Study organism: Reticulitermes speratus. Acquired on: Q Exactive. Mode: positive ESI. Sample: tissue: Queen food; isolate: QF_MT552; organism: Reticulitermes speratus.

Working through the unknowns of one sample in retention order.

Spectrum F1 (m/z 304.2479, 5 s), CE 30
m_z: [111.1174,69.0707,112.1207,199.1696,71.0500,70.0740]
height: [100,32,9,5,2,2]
ann: ["C8H15+","C5H9+",null,"C12H23O2+",null,null]
Annotation?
[M+NH4]+ of C16H30O4, probably 2,2,4-Trimethyl-1,3-pentadienol diisobutyrate, CC(C)C(=O)OCC(C)(C)C(OC(=O)C(C)C)C(C)C. Class: Carboxylic acids and derivatives.
Ranked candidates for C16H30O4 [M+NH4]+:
  2,2,4-Trimethyl-1,3-pentadienol diisobutyrate, CC(C)C(=O)OCC(C)(C)C(OC(=O)C(C)C)C(C)C, p=0.87
  (3-butanoyloxy-2,2,4-trimethylpentyl) butanoate, CCCC(=O)OCC(C)(C)C(OC(=O)CCC)C(C)C, p=0.04
  none of these, p=0.09

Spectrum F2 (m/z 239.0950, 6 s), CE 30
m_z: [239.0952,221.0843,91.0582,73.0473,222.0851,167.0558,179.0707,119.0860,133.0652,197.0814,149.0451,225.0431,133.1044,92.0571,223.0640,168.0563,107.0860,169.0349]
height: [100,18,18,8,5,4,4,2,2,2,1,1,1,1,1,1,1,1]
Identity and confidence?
Reads as siloxane background ion.

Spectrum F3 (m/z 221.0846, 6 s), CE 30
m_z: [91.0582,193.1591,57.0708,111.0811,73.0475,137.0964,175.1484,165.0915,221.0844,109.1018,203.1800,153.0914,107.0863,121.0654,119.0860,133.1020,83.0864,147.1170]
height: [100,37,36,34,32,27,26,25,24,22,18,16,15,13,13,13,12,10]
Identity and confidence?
No formula scored well. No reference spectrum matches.

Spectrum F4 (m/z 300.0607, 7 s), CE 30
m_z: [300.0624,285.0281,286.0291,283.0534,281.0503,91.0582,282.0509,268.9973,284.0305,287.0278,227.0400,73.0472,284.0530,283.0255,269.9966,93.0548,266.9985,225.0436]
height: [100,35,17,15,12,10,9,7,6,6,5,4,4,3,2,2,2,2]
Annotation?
Precursor loses H2O to 282.0509. No formula scored well. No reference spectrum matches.

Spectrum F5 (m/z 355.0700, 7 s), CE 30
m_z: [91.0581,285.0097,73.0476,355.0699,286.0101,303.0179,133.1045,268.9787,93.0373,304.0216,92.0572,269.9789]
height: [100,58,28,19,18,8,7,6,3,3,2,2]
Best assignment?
Reads as siloxane background ion.

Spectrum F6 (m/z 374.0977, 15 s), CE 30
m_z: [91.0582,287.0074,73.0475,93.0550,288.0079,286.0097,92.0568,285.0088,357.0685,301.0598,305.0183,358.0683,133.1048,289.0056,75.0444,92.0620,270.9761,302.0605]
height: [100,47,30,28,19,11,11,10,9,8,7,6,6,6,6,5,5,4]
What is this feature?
Candidate ion formulas, none certain: C15H18F2N3O4S+, score 0.58. Top candidate: [M+H]+ of C15H17F2N3O4S. If C15H18F2N3O4S+: main product ions: 358.0683 C14H14F2N3O4S+, 302.0605 C11H13FN3O4S+, 286.0097 C10H6F2N3O3S+, 93.0550 C3H9O3+, 91.0582 C4H11S+, 75.0444 C3H7O2+. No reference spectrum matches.

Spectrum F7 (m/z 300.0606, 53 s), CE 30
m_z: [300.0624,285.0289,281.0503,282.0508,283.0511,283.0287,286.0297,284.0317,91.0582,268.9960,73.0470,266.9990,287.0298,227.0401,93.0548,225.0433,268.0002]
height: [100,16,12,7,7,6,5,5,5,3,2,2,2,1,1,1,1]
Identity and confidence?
Precursor loses H2O to 282.0508. No formula scored well. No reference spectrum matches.

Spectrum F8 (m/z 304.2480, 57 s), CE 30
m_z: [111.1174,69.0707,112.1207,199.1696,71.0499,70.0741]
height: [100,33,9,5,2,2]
ann: ["C8H15+","C5H9+",null,"C12H23O2+",null,null]
Which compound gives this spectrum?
[M+NH4]+ of C16H30O4, probably 2,2,4-Trimethyl-1,3-pentadienol diisobutyrate, CC(C)C(=O)OCC(C)(C)C(OC(=O)C(C)C)C(C)C. Class: Carboxylic acids and derivatives.
Ranked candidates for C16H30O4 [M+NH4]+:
  2,2,4-Trimethyl-1,3-pentadienol diisobutyrate, CC(C)C(=O)OCC(C)(C)C(OC(=O)C(C)C)C(C)C, p=0.87
  (3-butanoyloxy-2,2,4-trimethylpentyl) butanoate, CCCC(=O)OCC(C)(C)C(OC(=O)CCC)C(C)C, p=0.04
  none of these, p=0.09

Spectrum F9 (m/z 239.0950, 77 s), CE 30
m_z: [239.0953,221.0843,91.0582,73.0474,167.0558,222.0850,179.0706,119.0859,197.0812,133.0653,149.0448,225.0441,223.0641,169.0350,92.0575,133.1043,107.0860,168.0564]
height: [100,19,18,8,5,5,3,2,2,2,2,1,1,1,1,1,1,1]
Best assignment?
Reads as siloxane background ion.

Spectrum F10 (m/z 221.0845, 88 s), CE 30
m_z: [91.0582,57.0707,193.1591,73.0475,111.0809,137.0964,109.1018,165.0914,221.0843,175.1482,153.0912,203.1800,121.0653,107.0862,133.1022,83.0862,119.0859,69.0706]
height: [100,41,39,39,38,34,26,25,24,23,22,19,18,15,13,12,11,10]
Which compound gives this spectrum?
No formula scored well. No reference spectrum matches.

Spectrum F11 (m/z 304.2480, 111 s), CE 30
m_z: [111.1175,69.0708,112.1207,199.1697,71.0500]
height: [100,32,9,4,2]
ann: ["C8H15+","C5H9+",null,"C12H23O2+",null]
Which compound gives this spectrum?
[M+NH4]+ of C16H30O4, probably 2,2,4-Trimethyl-1,3-pentadienol diisobutyrate, CC(C)C(=O)OCC(C)(C)C(OC(=O)C(C)C)C(C)C.
Ranked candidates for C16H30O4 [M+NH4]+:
  2,2,4-Trimethyl-1,3-pentadienol diisobutyrate, CC(C)C(=O)OCC(C)(C)C(OC(=O)C(C)C)C(C)C, p=0.87
  (3-butanoyloxy-2,2,4-trimethylpentyl) butanoate, CCCC(=O)OCC(C)(C)C(OC(=O)CCC)C(C)C, p=0.04
  none of these, p=0.09

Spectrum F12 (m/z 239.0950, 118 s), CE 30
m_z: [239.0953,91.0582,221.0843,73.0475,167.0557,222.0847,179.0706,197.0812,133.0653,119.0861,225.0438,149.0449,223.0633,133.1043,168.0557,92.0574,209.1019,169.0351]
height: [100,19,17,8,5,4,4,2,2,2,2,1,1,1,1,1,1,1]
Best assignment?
Reads as siloxane background ion.

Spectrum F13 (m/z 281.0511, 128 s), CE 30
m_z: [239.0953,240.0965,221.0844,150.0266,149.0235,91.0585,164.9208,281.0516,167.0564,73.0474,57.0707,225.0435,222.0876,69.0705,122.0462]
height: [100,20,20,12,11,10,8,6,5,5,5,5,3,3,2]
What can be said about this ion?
No formula scored well. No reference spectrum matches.

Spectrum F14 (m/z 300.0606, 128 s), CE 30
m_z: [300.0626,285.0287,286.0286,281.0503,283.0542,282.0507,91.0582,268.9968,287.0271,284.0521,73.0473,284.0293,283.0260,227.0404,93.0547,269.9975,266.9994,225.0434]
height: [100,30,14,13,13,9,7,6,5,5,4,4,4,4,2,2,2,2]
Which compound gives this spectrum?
Precursor loses H2O to 282.0507. No formula scored well. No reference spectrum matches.

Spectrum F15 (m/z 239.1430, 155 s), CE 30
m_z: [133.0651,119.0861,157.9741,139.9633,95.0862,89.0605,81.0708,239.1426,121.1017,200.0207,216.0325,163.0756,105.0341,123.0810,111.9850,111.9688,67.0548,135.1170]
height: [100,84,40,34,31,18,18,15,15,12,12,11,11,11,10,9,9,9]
ann: ["C9H9O+","C9H11+",null,null,"C7H11+",null,"C6H9+","precursor","C9H13+",null,null,null,"C7H5O+","C8H11O+",null,null,"C5H7+","C10H15+"]
What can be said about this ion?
Tentative composition C17H19O+. The call may need more than this one scan. The spectrum may be mixed.
